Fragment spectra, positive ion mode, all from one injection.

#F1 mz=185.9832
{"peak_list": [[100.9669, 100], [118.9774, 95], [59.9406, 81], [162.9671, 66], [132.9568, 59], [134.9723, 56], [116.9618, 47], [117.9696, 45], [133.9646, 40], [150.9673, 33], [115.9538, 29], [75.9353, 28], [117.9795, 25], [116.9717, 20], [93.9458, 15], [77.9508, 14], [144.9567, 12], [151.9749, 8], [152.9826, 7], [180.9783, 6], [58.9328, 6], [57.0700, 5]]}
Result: Reads as inorganic or metal-containing ion. (p = 0.80). Eluted at 4.5 min.

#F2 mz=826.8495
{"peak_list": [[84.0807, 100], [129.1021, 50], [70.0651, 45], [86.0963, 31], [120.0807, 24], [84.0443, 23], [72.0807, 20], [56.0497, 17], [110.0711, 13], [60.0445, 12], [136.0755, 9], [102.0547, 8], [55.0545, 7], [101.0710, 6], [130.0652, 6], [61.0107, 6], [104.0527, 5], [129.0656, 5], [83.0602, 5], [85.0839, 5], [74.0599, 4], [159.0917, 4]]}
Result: By mass alone: 136.0755 C8H10NO+, 130.0652 C9H8N+, 110.0711 C5H8N3+, 102.0547 C4H8NO2+, 101.0710 C4H9N2O+, 86.0963 C5H12N+, 84.0807 C5H10N+, 84.0443 C4H6NO+, 72.0807 C4H10N+, 70.0651 C4H8N+, 60.0445 C2H6NO+, 56.0497 C3H6N+, 55.0545 C4H7+. Eluted at 4.4 min.

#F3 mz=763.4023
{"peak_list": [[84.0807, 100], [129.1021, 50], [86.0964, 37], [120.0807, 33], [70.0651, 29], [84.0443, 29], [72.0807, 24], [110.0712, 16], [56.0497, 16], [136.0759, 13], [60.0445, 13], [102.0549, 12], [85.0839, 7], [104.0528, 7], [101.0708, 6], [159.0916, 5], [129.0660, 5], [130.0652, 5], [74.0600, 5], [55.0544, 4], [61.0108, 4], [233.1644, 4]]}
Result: By mass alone: 159.0916 C10H11N2+, 136.0759 C8H10NO+, 110.0712 C5H8N3+, 102.0549 C4H8NO2+, 101.0708 C4H9N2O+, 86.0964 C5H12N+, 84.0807 C5H10N+, 84.0443 C4H6NO+, 72.0807 C4H10N+, 70.0651 C4H8N+, 60.0445 C2H6NO+, 56.0497 C3H6N+. Eluted at 4.4 min.

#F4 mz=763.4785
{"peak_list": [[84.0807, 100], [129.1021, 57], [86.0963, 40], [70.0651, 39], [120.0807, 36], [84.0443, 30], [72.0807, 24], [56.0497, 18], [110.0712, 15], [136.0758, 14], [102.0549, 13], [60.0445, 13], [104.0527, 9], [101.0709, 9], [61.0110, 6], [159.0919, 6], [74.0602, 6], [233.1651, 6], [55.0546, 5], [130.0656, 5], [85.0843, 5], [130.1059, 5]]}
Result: By mass alone: 159.0919 C10H11N2+, 136.0758 C8H10NO+, 130.0656 C9H8N+, 110.0712 C5H8N3+, 102.0549 C4H8NO2+, 101.0709 C4H9N2O+, 86.0963 C5H12N+, 84.0807 C5H10N+, 84.0443 C4H6NO+, 74.0602 C3H8NO+, 72.0807 C4H10N+, 70.0651 C4H8N+, 60.0445 C2H6NO+, 56.0497 C3H6N+, 55.0546 C4H7+. Eluted at 4.4 min.

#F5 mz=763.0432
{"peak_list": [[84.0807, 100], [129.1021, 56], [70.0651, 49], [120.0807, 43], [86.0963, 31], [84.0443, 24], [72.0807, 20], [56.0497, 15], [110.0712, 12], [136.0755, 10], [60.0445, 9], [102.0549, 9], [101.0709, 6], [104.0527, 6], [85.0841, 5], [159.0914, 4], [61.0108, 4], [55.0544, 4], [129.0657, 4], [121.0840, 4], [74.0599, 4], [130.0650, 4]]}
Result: By mass alone: 136.0755 C8H10NO+, 110.0712 C5H8N3+, 102.0549 C4H8NO2+, 101.0709 C4H9N2O+, 86.0963 C5H12N+, 84.0807 C5H10N+, 84.0443 C4H6NO+, 72.0807 C4H10N+, 70.0651 C4H8N+, 60.0445 C2H6NO+, 56.0497 C3H6N+. Eluted at 4.3 min.

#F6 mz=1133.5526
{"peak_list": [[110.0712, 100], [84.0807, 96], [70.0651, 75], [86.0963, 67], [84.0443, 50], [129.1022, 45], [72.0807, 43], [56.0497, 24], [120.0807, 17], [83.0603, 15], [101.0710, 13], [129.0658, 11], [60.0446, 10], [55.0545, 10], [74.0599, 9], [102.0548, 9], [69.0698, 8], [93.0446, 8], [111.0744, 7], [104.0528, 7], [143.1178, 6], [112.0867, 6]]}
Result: By mass alone: 143.1178 C7H15N2O+, 129.0658 C5H9N2O2+, 112.0867 C5H10N3+, 110.0712 C5H8N3+, 102.0548 C4H8NO2+, 101.0710 C4H9N2O+, 93.0446 C5H5N2+, 86.0963 C5H12N+, 84.0807 C5H10N+, 84.0443 C4H6NO+, 83.0603 C4H7N2+, 74.0599 C3H8NO+, 72.0807 C4H10N+, 70.0651 C4H8N+, 69.0698 C5H9+, 60.0446 C2H6NO+, 56.0497 C3H6N+, 55.0545 C4H7+. Eluted at 4.5 min.

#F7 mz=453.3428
{"peak_list": [[453.3423, 100, "C24H45N4O4+ (precursor)"], [100.1120, 67, "C6H14N+"], [182.1545, 20, "C11H20NO+"], [435.3310, 20, "C24H43N4O3+"], [209.1649, 18, "C12H21N2O+"], [210.1494, 17, "C12H20NO2+"], [55.0545, 16, "C4H7+"], [83.0853, 8, "C6H11+"], [100.0758, 6, "C5H10NO+"], [70.0652, 5, "C4H8N+"], [365.9809, 5], [226.1903, 5, "C12H24N3O+"], [419.0609, 4], [111.0435, 4, "C6H7O2+"], [373.0490, 4], [137.9762, 4], [112.1146, 4], [139.0864, 4, "C7H11N2O+"], [410.0945, 4], [67.0234, 3], [58.0198, 3], [82.9426, 3]]}
Result: Tentatively O=C1CCCCC(=O)NCCCCCCNC(=O)CCCCC(=O)NCCCCCCN1 (C24H44N4O4, [M+H]+). Class: Lactams. (p = 0.61). Eluted at 4.3 min.
Ranked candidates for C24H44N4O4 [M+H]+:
0.61 O=C1CCCCC(=O)NCCCCCCNC(=O)CCCCC(=O)NCCCCCCN1
0.03 O=C1CCCCCNC(=O)CCCCCNC(=O)CCCCCNC(=O)CCCCCN1
0.36 other

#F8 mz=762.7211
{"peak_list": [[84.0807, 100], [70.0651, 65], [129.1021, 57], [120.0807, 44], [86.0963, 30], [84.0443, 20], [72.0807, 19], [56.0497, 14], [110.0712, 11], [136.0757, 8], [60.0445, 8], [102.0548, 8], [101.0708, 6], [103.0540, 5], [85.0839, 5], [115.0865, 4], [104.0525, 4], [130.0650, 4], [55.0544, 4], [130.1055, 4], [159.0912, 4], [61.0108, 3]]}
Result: By mass alone: 136.0757 C8H10NO+, 110.0712 C5H8N3+, 103.0540 C8H7+, 102.0548 C4H8NO2+, 101.0708 C4H9N2O+, 86.0963 C5H12N+, 84.0807 C5H10N+, 84.0443 C4H6NO+, 72.0807 C4H10N+, 70.0651 C4H8N+, 60.0445 C2H6NO+, 56.0497 C3H6N+. Eluted at 4.3 min.

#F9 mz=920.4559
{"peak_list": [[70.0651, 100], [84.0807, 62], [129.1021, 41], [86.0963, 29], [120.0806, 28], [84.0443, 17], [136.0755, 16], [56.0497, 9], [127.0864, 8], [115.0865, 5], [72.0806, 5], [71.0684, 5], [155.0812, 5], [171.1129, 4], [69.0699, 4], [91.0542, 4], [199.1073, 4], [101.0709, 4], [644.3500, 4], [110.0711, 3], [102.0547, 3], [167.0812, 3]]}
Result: By mass alone: 136.0755 C8H10NO+, 127.0864 C6H11N2O+, 115.0865 C5H11N2O+, 86.0963 C5H12N+, 84.0807 C5H10N+, 84.0443 C4H6NO+, 72.0806 C4H10N+, 70.0651 C4H8N+, 56.0497 C3H6N+. Eluted at 4.5 min.

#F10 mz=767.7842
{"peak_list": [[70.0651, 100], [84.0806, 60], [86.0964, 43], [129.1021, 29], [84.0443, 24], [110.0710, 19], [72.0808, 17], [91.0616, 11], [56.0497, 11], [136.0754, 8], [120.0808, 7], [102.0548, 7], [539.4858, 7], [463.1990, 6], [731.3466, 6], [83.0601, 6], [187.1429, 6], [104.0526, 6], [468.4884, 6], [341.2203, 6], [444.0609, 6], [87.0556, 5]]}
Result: By mass alone: 110.0710 C5H8N3+, 102.0548 C4H8NO2+, 87.0556 C3H7N2O+, 86.0964 C5H12N+, 84.0806 C5H10N+, 84.0443 C4H6NO+, 83.0601 C4H7N2+, 72.0808 C4H10N+, 70.0651 C4H8N+, 56.0497 C3H6N+. Eluted at 4.4 min.

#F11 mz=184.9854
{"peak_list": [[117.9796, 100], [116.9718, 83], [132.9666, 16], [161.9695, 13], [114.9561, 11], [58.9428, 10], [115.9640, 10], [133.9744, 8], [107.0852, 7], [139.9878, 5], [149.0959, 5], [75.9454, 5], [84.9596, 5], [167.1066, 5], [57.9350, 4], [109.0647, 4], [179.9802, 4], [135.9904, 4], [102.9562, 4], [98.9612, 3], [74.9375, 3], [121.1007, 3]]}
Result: Reads as inorganic or metal-containing ion. (p = 0.80). Eluted at 4.3 min.

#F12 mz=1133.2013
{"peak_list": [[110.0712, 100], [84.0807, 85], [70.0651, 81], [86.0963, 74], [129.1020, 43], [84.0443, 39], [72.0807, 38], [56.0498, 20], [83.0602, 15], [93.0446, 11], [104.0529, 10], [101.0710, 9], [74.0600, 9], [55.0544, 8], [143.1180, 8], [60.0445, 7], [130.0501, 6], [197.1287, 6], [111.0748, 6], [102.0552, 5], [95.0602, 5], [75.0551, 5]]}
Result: By mass alone: 143.1180 C7H15N2O+, 130.0501 C5H8NO3+, 110.0712 C5H8N3+, 102.0552 C4H8NO2+, 101.0710 C4H9N2O+, 95.0602 C5H7N2+, 93.0446 C5H5N2+, 86.0963 C5H12N+, 84.0807 C5H10N+, 84.0443 C4H6NO+, 83.0602 C4H7N2+, 75.0551 C2H7N2O+, 74.0600 C3H8NO+, 72.0807 C4H10N+, 70.0651 C4H8N+, 60.0445 C2H6NO+, 56.0498 C3H6N+, 55.0544 C4H7+. Eluted at 4.4 min.

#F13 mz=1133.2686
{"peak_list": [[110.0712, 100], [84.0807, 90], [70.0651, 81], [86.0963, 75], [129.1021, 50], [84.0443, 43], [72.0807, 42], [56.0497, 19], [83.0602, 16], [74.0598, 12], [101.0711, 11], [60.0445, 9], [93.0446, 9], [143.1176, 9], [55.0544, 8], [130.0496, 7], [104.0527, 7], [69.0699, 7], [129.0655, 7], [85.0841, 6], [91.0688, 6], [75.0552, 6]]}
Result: By mass alone: 130.0496 C5H8NO3+, 129.0655 C5H9N2O2+, 110.0712 C5H8N3+, 101.0711 C4H9N2O+, 93.0446 C5H5N2+, 86.0963 C5H12N+, 84.0807 C5H10N+, 84.0443 C4H6NO+, 83.0602 C4H7N2+, 75.0552 C2H7N2O+, 74.0598 C3H8NO+, 72.0807 C4H10N+, 70.0651 C4H8N+, 69.0699 C5H9+, 60.0445 C2H6NO+, 56.0497 C3H6N+, 55.0544 C4H7+. Eluted at 4.4 min.

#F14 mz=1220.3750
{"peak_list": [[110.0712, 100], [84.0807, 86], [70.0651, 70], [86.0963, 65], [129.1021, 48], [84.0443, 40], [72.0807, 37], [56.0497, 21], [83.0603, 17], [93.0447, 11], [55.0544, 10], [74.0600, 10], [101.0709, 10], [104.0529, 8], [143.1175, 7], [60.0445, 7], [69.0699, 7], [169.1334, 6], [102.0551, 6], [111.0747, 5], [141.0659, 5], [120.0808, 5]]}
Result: By mass alone: 169.1334 C9H17N2O+, 141.0659 C6H9N2O2+, 110.0712 C5H8N3+, 102.0551 C4H8NO2+, 101.0709 C4H9N2O+, 93.0447 C5H5N2+, 86.0963 C5H12N+, 84.0807 C5H10N+, 84.0443 C4H6NO+, 83.0603 C4H7N2+, 74.0600 C3H8NO+, 72.0807 C4H10N+, 70.0651 C4H8N+, 69.0699 C5H9+, 60.0445 C2H6NO+, 56.0497 C3H6N+, 55.0544 C4H7+. Eluted at 4.3 min.

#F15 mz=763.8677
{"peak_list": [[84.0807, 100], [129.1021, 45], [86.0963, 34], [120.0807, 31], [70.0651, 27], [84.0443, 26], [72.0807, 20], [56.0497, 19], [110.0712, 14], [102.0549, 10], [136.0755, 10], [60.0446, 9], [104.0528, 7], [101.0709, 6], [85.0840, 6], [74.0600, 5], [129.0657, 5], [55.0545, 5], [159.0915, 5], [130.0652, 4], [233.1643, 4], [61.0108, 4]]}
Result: By mass alone: 136.0755 C8H10NO+, 110.0712 C5H8N3+, 102.0549 C4H8NO2+, 101.0709 C4H9N2O+, 86.0963 C5H12N+, 84.0807 C5H10N+, 84.0443 C4H6NO+, 72.0807 C4H10N+, 70.0651 C4H8N+, 60.0446 C2H6NO+, 56.0497 C3H6N+. Eluted at 4.4 min.

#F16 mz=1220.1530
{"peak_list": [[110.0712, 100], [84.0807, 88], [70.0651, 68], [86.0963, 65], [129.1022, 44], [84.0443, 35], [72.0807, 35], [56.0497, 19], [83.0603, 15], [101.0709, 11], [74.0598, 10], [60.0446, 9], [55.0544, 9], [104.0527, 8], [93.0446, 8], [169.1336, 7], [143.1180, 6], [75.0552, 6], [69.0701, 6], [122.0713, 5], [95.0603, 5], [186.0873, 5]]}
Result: By mass alone: 169.1336 C9H17N2O+, 143.1180 C7H15N2O+, 122.0713 C6H8N3+, 110.0712 C5H8N3+, 101.0709 C4H9N2O+, 95.0603 C5H7N2+, 93.0446 C5H5N2+, 86.0963 C5H12N+, 84.0807 C5H10N+, 84.0443 C4H6NO+, 83.0603 C4H7N2+, 75.0552 C2H7N2O+, 74.0598 C3H8NO+, 72.0807 C4H10N+, 70.0651 C4H8N+, 69.0701 C5H9+, 60.0446 C2H6NO+, 56.0497 C3H6N+, 55.0544 C4H7+. Eluted at 4.3 min.

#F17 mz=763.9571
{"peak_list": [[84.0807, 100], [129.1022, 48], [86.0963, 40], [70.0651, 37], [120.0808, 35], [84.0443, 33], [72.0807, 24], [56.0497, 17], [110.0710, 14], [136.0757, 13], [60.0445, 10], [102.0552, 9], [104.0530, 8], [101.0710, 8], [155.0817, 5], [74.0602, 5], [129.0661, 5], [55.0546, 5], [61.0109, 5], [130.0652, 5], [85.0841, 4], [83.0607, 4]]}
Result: By mass alone: 155.0817 C7H11N2O2+, 136.0757 C8H10NO+, 129.0661 C5H9N2O2+, 110.0710 C5H8N3+, 102.0552 C4H8NO2+, 101.0710 C4H9N2O+, 86.0963 C5H12N+, 84.0807 C5H10N+, 84.0443 C4H6NO+, 74.0602 C3H8NO+, 72.0807 C4H10N+, 70.0651 C4H8N+, 60.0445 C2H6NO+, 56.0497 C3H6N+. Eluted at 4.4 min.

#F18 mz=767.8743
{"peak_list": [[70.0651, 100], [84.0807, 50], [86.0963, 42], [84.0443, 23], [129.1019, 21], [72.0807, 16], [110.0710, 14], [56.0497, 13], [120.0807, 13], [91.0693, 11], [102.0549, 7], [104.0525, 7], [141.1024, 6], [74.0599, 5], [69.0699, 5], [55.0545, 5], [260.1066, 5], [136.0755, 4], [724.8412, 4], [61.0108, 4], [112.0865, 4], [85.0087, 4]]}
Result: By mass alone: 141.1024 C7H13N2O+, 110.0710 C5H8N3+, 102.0549 C4H8NO2+, 86.0963 C5H12N+, 84.0807 C5H10N+, 84.0443 C4H6NO+, 74.0599 C3H8NO+, 72.0807 C4H10N+, 70.0651 C4H8N+, 69.0699 C5H9+, 56.0497 C3H6N+, 55.0545 C4H7+. Eluted at 4.4 min.

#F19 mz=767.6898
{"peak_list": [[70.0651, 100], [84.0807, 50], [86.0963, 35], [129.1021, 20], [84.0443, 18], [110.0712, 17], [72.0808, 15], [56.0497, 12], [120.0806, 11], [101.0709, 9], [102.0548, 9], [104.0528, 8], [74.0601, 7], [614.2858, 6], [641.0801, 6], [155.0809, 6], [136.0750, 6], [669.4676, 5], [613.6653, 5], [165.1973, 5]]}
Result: By mass alone: 110.0712 C5H8N3+, 102.0548 C4H8NO2+, 101.0709 C4H9N2O+, 86.0963 C5H12N+, 84.0807 C5H10N+, 84.0443 C4H6NO+, 74.0601 C3H8NO+, 72.0808 C4H10N+, 70.0651 C4H8N+, 56.0497 C3H6N+. Eluted at 4.4 min.

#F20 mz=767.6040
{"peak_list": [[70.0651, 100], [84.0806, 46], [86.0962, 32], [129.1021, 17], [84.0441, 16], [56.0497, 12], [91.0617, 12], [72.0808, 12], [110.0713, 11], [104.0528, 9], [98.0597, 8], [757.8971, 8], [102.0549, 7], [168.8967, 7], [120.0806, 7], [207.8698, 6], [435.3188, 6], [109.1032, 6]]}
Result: By mass alone: 110.0713 C5H8N3+, 102.0549 C4H8NO2+, 86.0962 C5H12N+, 84.0806 C5H10N+, 84.0441 C4H6NO+, 72.0808 C4H10N+, 70.0651 C4H8N+, 56.0497 C3H6N+. Eluted at 4.4 min.

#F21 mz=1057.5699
{"peak_list": [[84.0807, 100, "C5H10N+"], [110.0712, 99, "C5H8N3+"], [86.0963, 83, "C5H12N+"], [70.0651, 74, "C4H8N+"], [129.1022, 44], [72.0807, 43, "C4H10N+"], [84.0443, 43, "C4H6NO+"], [56.0497, 20, "C3H6N+"], [83.0603, 20, "C4H7N2+"], [74.0600, 16, "C3H8NO+"], [55.0545, 12, "C4H7+"], [101.0710, 10, "C4H9N2O+"], [93.0447, 10, "C5H5N2+"], [104.0529, 9], [60.0446, 9, "C2H6NO+"], [143.1179, 7, "C7H15N2O+"], [69.0699, 7, "C5H9+"], [120.0809, 6], [130.0501, 6, "C5H8NO3+"], [87.0999, 6], [127.0869, 5, "C6H11N2O+"], [87.0555, 5, "C3H7N2O+"]]}
Result: Tentative composition C52H78N10NaO12+. This ion alone may not settle the call. (p = 0.72). Eluted at 4.3 min.

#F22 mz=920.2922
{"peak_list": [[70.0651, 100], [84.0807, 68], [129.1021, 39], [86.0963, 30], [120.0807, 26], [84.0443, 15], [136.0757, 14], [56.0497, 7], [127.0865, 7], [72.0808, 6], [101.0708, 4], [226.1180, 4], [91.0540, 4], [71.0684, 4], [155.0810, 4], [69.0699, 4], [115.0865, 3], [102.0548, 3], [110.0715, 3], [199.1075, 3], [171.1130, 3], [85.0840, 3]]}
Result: By mass alone: 136.0757 C8H10NO+, 127.0865 C6H11N2O+, 86.0963 C5H12N+, 84.0807 C5H10N+, 84.0443 C4H6NO+, 72.0808 C4H10N+, 70.0651 C4H8N+, 56.0497 C3H6N+. Eluted at 4.5 min.

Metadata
Organism: Mus musculus
Mass spectrometer: Q Exactive
Run details: extract: 70% methanol; genotype: Baat knockout; material: liver
Title: BAAT knockout mouse metabolome
